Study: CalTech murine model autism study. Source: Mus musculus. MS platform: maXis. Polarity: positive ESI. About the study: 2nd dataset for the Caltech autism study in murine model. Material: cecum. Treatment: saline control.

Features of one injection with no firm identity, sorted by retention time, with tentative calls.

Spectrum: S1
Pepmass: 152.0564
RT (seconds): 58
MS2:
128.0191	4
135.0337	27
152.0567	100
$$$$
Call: The ion is C5H6N5O+. This scan alone may not settle the call.

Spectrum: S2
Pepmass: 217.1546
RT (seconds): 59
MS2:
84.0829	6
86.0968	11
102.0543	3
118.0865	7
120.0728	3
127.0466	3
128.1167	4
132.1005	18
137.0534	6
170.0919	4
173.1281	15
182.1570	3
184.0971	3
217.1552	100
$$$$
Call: C10H21N2O3+; most likely C10H20N2O3 as [M+H]+. No structure assigned.

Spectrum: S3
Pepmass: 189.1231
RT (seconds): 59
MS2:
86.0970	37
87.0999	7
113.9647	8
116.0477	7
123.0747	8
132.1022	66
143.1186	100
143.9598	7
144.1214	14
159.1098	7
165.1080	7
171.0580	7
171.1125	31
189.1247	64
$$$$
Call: Precursor loses H2O to 171.1125, CH2O2 to 143.1186. Fragments with one fitting formula: 171.1125 C8H15N2O2+, 132.1022 C6H14NO2+. Formula: undetermined. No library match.

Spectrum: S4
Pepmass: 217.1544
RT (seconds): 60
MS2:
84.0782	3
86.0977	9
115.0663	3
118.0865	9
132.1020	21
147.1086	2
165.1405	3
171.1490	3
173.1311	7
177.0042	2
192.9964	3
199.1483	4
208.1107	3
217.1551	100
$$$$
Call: C10H21N2O3+; most likely C10H20N2O3 as [M+H]+. No structure assigned.

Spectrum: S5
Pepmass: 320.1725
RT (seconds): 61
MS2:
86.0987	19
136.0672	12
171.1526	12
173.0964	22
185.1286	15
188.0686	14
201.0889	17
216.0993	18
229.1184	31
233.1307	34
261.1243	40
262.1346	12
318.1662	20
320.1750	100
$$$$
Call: Formula: undetermined. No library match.

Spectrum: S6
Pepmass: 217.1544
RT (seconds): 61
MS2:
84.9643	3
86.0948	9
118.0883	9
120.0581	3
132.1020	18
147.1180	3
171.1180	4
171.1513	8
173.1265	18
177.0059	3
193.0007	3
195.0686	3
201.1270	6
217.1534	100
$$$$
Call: C10H21N2O3+; most likely C10H20N2O3 as [M+H]+. No structure assigned.

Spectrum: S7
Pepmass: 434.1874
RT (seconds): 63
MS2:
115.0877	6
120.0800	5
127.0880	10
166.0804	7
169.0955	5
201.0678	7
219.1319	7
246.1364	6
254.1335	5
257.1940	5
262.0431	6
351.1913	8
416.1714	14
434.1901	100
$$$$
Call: Formula: undetermined. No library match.

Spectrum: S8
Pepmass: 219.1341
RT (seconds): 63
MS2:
86.0970	8 [C5H12N+]
90.0470	3
118.0861	3 [C5H12NO2+]
131.0638	2
132.1013	32 [C6H14NO2+]
146.0630	2
166.1179	2
173.1277	16 [C8H17N2O2+]
174.1252	2
184.1021	2
189.9917	2
201.1253	10
202.1149	3
219.1337	100 [C9H19N2O4+ (precursor)]
$$$$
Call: Tentatively Serylleucine, CC(C)CC(NC(=O)C(N)CO)C(=O)O or a related isomer (C9H18N2O4, [M+H]+).
Chance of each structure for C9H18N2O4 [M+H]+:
  Serylleucine, CC(C)CC(NC(=O)C(N)CO)C(=O)O 22%
  none of these 78%

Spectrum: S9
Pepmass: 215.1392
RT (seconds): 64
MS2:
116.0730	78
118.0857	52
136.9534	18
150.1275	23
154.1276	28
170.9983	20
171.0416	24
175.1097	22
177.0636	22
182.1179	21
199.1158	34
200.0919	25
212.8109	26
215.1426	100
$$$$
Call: Fragments with one fitting formula: 150.1275 C10H16N+, 118.0857 C5H12NO2+. Formula: undetermined. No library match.

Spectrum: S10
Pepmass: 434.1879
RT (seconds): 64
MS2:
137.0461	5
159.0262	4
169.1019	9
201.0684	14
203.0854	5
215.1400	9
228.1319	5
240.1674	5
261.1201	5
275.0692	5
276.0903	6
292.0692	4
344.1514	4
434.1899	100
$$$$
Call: Formula: undetermined. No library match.

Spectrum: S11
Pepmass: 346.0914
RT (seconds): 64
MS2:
86.0970	28 [C5H12N+]
136.0627	100
137.0689	20
143.1172	18 [C7H15N2O+]
158.0809	12
166.0872	23
176.1007	18
198.0888	14
215.1488	18
231.1007	14
298.1334	12
344.1480	20
344.1842	15
346.0914	33 [C11H17N5O6P+ (precursor)]
$$$$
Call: Ion formula probably C11H17N5O6P+. This scan alone may not settle the call.
Chance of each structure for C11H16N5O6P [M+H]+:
  COC1CC(n2cnc3c(N)ncnc32)OC1COP(=O)(O)O 12%
  COP(=O)(O)OCC1OC(n2cnc3c(N)ncnc32)CC1O 9%
  none of these 79%

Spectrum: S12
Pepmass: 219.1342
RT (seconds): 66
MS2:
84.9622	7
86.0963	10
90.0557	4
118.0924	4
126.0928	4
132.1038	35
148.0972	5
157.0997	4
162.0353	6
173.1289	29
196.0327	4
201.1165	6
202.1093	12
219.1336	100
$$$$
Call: C9H19N2O4+; most likely C9H18N2O4 as [M+H]+. No structure assigned.

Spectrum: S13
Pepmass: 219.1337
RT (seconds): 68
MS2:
82.0541	13
86.0972	24 [C5H12N+]
103.0761	10 [C5H11O2+]
132.1026	80 [C6H14NO2+]
144.1013	10 [C7H14NO2+]
155.0209	14
155.1162	11
163.0321	10
173.1056	19
173.1291	65 [C8H17N2O2+]
185.0870	11
187.0819	11
201.1220	11
219.1351	100 [C9H19N2O4+ (precursor)]
$$$$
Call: Tentatively Serylleucine, CC(C)CC(NC(=O)C(N)CO)C(=O)O or a related isomer (C9H18N2O4, [M+H]+). Likely class: Carboxylic acids and derivatives.
Chance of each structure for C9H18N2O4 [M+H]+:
  Serylleucine, CC(C)CC(NC(=O)C(N)CO)C(=O)O 38%
  CC(C)CC(NC(=O)C(O)CN)C(=O)O 6%
  none of these 56%

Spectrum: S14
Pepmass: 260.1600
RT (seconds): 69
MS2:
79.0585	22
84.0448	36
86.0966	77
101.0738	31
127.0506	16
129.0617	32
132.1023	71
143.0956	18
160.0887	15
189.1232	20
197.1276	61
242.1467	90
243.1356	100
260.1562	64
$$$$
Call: Fragments with one fitting formula: 132.1023 C6H14NO2+, 127.0506 C5H7N2O2+, 86.0966 C5H12N+, 84.0448 C4H6NO+. Formula: undetermined. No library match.

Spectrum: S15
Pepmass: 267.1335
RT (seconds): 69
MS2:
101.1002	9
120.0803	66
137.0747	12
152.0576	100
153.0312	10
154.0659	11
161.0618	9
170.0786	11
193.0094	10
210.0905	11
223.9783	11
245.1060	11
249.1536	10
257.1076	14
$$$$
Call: Fragments with one fitting formula: 120.0803 C8H10N+. Formula: undetermined. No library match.

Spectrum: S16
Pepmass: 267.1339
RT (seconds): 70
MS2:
119.0549	12
120.0803	100 [C8H10N+]
131.0016	12
146.0605	15 [C9H8NO+]
147.1136	11 [C6H15N2O2+]
152.0596	37
153.0410	19 [C7H7NO3+•]
158.0657	15
202.1392	12
203.0315	12
208.0671	12
239.0013	12
249.1475	12
267.1320	34 [C13H19N2O4+ (precursor)]
$$$$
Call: Ion formula probably C13H19N2O4+. This spectrum alone may not be enough to confirm it.
Chance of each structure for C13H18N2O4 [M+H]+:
  CC(=O)NC(CCCCn1cccc1C=O)C(=O)O (in silico) 10%
  none of these 90%

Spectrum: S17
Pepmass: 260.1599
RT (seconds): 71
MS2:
84.0416	15
86.0959	19 [C5H12N+]
101.0700	17 [C4H9N2O+]
129.0651	23 [C5H9N2O2+]
132.1015	38 [C6H14NO2+]
157.1351	9
171.1107	10
185.1223	10
196.1447	10 [C10H18N3O+]
197.1017	9
197.1289	33 [C10H17N2O2+]
242.1496	63 [C11H20N3O3+]
243.1357	100
260.1611	60 [C11H22N3O4+ (precursor)]
$$$$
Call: C11H22N3O4+; most likely C11H21N3O4 as [M+H]+. No structure assigned.
Chance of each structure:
  Gln-Leu, CC(C)CC(NC(=O)C(N)CCC(N)=O)C(=O)O as [M+H]+ 6%
  Pyroglutamylleucine, CC(C)CC(NC(=O)C1CCC(=O)N1)C(=O)O as [M+NH4]+ 5%
  CC(C)CC(NC(=O)CCC(N)C(N)=O)C(=O)O as [M+H]+ (in silico) 5%
  none of these 84%

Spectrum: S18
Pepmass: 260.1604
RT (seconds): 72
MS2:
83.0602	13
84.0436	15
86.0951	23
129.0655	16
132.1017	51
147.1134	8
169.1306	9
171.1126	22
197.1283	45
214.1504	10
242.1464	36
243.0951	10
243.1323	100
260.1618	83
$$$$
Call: Fragments with one fitting formula: 171.1126 C8H15N2O2+, 132.1017 C6H14NO2+, 129.0655 C5H9N2O2+, 83.0602 C4H7N2+. Formula: undetermined. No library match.

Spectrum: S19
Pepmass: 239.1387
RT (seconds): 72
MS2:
84.0802	15 [C5H10N+]
94.0652	10 [C6H8N+]
102.0920	73 [C5H12NO+]
123.0557	17 [C6H7N2O+]
130.0670	9
132.0780	11
150.0548	21 [C8H8NO2+]
173.1235	10
174.0798	9
212.1167	9
217.0618	11
222.0720	13
223.1071	10 [C11H15N2O3+]
239.1379	100 [C12H19N2O3+ (precursor)]
$$$$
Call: Ion formula probably C12H19N2O3+.

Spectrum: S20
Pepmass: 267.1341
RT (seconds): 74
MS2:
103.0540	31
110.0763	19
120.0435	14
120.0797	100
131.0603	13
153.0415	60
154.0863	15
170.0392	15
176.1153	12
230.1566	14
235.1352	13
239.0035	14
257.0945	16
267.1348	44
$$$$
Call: Fragments with one fitting formula: 154.0863 C8H12NO2+, 131.0603 C8H7N2+, 103.0540 C8H7+. Formula: undetermined. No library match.

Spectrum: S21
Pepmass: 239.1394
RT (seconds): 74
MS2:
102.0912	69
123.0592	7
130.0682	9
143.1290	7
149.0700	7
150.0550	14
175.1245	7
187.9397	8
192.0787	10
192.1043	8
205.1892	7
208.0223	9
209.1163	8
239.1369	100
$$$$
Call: Fragments with one fitting formula: 143.1290 C6H15N4+, 102.0912 C5H12NO+. Formula candidates: C12H19N2O3+ 0.09. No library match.

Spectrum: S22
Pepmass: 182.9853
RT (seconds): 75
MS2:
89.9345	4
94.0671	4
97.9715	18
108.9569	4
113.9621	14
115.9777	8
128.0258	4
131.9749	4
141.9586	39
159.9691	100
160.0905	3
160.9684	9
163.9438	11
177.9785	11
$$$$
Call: Likely inorganic or metal-containing ion.

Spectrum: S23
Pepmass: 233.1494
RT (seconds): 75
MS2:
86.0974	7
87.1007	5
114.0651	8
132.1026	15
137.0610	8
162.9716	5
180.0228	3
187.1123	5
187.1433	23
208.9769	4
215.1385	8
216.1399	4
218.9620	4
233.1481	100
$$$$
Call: C10H21N2O4+; most likely C10H20N2O4 as [M+H]+. No structure assigned.

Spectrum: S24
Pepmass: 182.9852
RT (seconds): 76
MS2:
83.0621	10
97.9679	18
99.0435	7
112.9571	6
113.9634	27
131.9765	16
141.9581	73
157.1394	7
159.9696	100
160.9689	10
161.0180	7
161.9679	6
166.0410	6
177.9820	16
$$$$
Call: Likely inorganic or metal-containing ion.

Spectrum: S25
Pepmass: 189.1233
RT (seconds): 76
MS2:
84.9588	2
86.0963	19 [C5H12N+]
132.1016	32 [C6H14NO2+]
133.1072	2
141.9569	2
143.1182	54 [C7H15N2O+]
144.1174	3
145.1263	2
148.0729	2
159.9681	3
170.0765	3
171.1114	11
179.0420	1
189.1235	100 [C8H17N2O3+ (precursor)]
$$$$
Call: [M+H]+ of C8H16N2O3; probably Gly-Leu, CC(C)CC(NC(=O)CN)C(=O)O or a near isomer. This scan alone may not settle the call.
Chance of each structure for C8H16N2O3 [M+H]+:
  Gly-Leu, CC(C)CC(NC(=O)CN)C(=O)O 76%
  Gly-Ile, CCC(C)C(NC(=O)CN)C(=O)O 3%
  none of these 21%

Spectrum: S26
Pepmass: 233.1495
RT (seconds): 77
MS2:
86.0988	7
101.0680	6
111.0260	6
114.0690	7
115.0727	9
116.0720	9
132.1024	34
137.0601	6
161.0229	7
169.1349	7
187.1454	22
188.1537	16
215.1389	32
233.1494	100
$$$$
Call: C10H21N2O4+; most likely C10H20N2O4 as [M+H]+. No structure assigned.

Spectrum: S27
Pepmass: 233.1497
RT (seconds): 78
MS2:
86.0980	20
132.0109	5
132.1011	25 [C6H14NO2+]
147.0693	4
186.0709	3
187.1449	32 [C9H19N2O2+]
188.0674	3
189.0295	3
215.0789	3
215.1369	6
216.1379	3
223.0339	4
225.7869	4
233.1495	100 [C10H21N2O4+ (precursor)]
$$$$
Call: C10H21N2O4+; most likely C10H20N2O4 as [M+H]+. No structure assigned.

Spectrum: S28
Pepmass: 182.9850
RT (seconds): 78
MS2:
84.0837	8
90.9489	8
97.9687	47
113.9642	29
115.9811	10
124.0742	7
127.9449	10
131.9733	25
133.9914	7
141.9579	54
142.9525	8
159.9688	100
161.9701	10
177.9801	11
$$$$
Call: Likely inorganic or metal-containing ion.

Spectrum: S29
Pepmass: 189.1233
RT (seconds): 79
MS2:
75.0568	4
84.0404	2
86.0961	30 [C5H12N+]
97.9748	2
116.0486	4
118.0867	6 [C5H12NO2+]
132.1018	45 [C6H14NO2+]
133.1011	2
143.1182	69 [C7H15N2O+]
144.0636	2
144.1200	10
148.1151	2
171.1101	12
189.1238	100 [C8H17N2O3+ (precursor)]
$$$$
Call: [M+H]+ of C8H16N2O3; probably Gly-Leu, CC(C)CC(NC(=O)CN)C(=O)O or a near isomer. This scan alone may not settle the call.
Chance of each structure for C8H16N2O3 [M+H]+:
  Gly-Leu, CC(C)CC(NC(=O)CN)C(=O)O 76%
  Gly-Ile, CCC(C)C(NC(=O)CN)C(=O)O 3%
  none of these 21%
